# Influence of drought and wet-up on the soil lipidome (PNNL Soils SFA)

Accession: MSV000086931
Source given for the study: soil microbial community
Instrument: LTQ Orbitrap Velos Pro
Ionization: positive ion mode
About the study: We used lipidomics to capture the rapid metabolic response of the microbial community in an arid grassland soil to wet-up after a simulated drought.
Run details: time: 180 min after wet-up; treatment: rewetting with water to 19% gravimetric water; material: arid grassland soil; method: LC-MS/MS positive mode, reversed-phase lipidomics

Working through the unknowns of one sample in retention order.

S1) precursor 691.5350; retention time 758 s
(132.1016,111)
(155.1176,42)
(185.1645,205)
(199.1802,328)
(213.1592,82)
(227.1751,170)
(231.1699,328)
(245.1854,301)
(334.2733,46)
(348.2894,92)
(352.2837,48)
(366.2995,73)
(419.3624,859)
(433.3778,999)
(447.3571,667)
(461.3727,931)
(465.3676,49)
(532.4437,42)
Reads as inorganic or metal-containing ion. This scan alone may not settle the call.

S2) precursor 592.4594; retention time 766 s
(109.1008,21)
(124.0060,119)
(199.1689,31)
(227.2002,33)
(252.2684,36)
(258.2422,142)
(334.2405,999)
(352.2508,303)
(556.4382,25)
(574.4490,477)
[M+H]+ of C32H65NO6S; a weak lead is CC(C)CCCCCCCCCCCC(O)C(CS(=O)(=O)O)NC(=O)C(O)CCCCCCCCCCC(C)C or something close to it. Likely class: Fatty Acyls.
Fragment ions: 124.0060 C2H6NO3S+; 258.2422 C15H32NO2+; 334.2405 C17H36NO3S+; 352.2508 C17H38NO4S+; 574.4490 C32H64NO5S+ loss of H2O
Possible structures for C32H65NO6S [M+H]+ (probability): CC(C)CCCCCCCCCCCC(O)C(CS(=O)(=O)O)NC(=O)C(O)CCCCCCCCCCC(C)C (0.40); CCCCCCCCCCCCCCC(O)C(CS(=O)(=O)O)NC(=O)C(O)CCCCCCCCCCCCC (0.10); other (0.50)

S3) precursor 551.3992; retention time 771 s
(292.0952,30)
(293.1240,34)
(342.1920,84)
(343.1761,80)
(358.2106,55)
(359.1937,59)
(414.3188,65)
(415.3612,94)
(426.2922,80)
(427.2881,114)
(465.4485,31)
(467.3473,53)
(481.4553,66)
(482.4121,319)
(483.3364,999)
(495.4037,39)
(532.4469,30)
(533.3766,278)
Ion formula probably C36H53O4+. What was isolated is the M+2 isotope of that ion.

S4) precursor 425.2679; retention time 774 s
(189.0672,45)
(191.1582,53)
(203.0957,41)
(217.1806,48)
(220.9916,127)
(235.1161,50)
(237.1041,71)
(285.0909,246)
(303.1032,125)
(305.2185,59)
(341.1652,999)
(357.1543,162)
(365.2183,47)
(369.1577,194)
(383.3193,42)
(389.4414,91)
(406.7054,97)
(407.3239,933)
Ion formula probably C27H37O4+. This scan alone may not settle the call. Much of the strong signal is not assigned to this ion.

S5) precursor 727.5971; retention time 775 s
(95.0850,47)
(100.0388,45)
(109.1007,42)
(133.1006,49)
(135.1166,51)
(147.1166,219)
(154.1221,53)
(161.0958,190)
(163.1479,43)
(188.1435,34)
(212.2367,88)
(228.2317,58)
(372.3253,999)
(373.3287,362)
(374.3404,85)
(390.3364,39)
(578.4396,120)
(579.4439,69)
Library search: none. Ranked ion formulas (unconfirmed): C45H79N2O5+ 0.34. Small ions: 147.1166 C11H15+, 135.1166 C10H15+.

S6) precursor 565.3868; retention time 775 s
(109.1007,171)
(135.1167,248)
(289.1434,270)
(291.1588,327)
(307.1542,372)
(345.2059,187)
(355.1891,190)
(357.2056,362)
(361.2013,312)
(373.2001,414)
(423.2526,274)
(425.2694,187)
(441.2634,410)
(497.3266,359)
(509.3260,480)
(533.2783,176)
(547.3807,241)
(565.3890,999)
C36H53O5+; most likely C36H52O5 as [M+H]+. No structure assigned. Likely class: Prenol lipids.
Fragment ions: 109.1007 C8H13+; 135.1167 C10H15+; 289.1434 C17H21O4+; 291.1588 C17H23O4+; 307.1542 C17H23O5+; 345.2059 C21H29O4+; 355.1891 C22H27O4+; 357.2056 C22H29O4+; 361.2013 C21H29O5+; 373.2001 C22H29O5+; 423.2526 C27H35O4+; 425.2694 C27H37O4+; 441.2634 C27H37O5+; 497.3266 C31H45O5+ loss of C5H8; 509.3260 C32H45O5+ loss of C4H8; 565.3890 precursor

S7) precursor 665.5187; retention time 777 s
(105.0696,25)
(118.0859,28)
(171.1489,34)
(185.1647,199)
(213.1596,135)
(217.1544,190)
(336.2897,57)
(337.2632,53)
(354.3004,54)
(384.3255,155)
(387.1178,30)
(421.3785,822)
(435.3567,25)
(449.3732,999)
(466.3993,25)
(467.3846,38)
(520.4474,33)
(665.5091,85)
Ion formula probably C37H69N4O6+.
Fragment ions: 185.1647 C10H21N2O+; 213.1596 C11H21N2O2+; 217.1544 C10H21N2O3+; 336.2897 C21H38NO2+; 337.2632 C23H33N2+; 354.3004 C21H40NO3+; 384.3255 C26H42NO+; 421.3785 C26H49N2O2+; 449.3732 C27H49N2O3+

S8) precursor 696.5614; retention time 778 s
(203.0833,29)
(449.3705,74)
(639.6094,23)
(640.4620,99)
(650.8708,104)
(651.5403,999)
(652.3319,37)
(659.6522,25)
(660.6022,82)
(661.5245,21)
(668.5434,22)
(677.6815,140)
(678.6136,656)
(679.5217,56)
Reads as inorganic or metal-containing ion.

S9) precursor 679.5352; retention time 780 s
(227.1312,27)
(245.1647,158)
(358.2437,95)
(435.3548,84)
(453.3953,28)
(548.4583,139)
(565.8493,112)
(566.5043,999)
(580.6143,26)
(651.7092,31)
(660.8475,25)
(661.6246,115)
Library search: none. Ranked ion formulas (unconfirmed): C36H76N2O7P+ 0.23.

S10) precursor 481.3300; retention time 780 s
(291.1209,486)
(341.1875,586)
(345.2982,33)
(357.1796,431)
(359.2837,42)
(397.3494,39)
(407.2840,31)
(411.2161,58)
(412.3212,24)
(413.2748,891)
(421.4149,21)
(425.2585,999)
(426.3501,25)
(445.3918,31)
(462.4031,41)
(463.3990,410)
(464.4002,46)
Ion formula probably C31H45O4+. This scan alone may not settle the call. Much of the strong signal is not assigned to this ion.

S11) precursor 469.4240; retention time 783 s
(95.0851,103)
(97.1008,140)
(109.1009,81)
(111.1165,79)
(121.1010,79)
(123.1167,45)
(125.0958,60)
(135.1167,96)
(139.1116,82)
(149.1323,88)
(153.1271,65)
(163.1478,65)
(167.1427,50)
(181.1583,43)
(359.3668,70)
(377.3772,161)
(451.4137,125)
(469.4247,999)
A weak lead: MG 26:1, C29H56O4, [M+H]+.
Fragment ions: 95.0851 C7H11+; 97.1008 C7H13+; 109.1009 C8H13+; 111.1165 C8H15+; 121.1010 C9H13+; 123.1167 C9H15+; 125.0958 C8H13O+; 135.1167 C10H15+; 139.1116 C9H15O+; 149.1323 C11H17+; 153.1271 C10H17O+; 163.1478 C12H19+; 167.1427 C11H19O+; 181.1583 C12H21O+; 359.3668 C26H47+; 377.3772 C26H49O+ loss of C3H8O3; 451.4137 C29H55O3+ loss of H2O; 469.4247 precursor

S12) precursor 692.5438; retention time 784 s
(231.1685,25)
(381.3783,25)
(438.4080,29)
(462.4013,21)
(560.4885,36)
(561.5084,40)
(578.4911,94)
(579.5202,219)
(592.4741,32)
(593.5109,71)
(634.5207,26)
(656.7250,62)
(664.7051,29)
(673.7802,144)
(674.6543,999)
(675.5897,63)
Reads as inorganic or metal-containing ion.

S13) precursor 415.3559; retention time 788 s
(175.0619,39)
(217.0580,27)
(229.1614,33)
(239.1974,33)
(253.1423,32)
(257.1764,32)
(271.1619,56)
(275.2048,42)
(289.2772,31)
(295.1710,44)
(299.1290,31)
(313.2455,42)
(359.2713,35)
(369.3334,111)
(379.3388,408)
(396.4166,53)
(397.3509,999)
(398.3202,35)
Ion formula probably C28H47O2+.

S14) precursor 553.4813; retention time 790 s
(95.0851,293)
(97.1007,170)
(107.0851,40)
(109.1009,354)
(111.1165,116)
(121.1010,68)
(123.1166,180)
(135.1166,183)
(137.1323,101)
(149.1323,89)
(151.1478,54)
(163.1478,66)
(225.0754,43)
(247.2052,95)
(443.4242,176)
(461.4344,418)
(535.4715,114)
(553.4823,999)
Ion formula probably C34H65O5+.
Fragment ions: 95.0851 C7H11+; 97.1007 C7H13+; 107.0851 C8H11+; 109.1009 C8H13+; 111.1165 C8H15+; 121.1010 C9H13+; 123.1166 C9H15+; 135.1166 C10H15+; 137.1323 C10H17+; 149.1323 C11H17+; 151.1478 C11H19+; 163.1478 C12H19+; 247.2052 C17H27O+; 443.4242 C31H55O+; 461.4344 C31H57O2+ loss of C3H8O3; 535.4715 C34H63O4+ loss of H2O; 553.4823 precursor

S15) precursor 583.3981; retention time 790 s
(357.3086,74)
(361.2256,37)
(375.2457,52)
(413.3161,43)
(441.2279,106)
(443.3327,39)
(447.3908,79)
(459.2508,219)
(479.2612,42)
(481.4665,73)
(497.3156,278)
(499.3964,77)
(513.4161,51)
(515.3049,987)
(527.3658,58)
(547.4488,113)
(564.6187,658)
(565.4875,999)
The ion is C36H55O6+. This scan alone may not settle the call. Much of the strong signal is not assigned to this ion.
